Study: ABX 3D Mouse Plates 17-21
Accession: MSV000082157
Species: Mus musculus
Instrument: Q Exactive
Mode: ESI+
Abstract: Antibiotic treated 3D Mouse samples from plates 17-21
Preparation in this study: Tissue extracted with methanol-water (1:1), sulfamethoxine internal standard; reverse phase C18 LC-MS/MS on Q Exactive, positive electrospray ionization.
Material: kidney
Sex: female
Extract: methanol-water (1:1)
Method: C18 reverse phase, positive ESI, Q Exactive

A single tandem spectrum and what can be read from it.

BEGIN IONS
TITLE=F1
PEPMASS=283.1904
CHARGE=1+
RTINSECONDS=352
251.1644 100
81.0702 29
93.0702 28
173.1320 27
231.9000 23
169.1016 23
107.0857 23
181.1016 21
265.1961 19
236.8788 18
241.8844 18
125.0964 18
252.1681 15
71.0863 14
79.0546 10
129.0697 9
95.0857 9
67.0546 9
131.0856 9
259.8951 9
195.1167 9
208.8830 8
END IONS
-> Likely formula C16H26O4 ([M+H]+, ion C16H27O4+). Another ion of the same compound would help confirm this. Confidence 0.75.
Assigned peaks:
- 67.0546 = C5H7+
- 71.0863 = C5H11+
- 79.0546 = C6H7+
- 81.0702 = C6H9+
- 93.0702 = C7H9+
- 95.0857 = C7H11+
- 107.0857 = C8H11+
- 125.0964 = C8H13O+
- 129.0697 = C10H9+
- 131.0856 = C10H11+
- 169.1016 = C13H13+
- 173.1320 = C13H17+
- 181.1016 = C14H13+
- 195.1167 = C15H15+ (CH12O4 lost)
- 251.1644 = C15H23O3+ (CH4O lost)
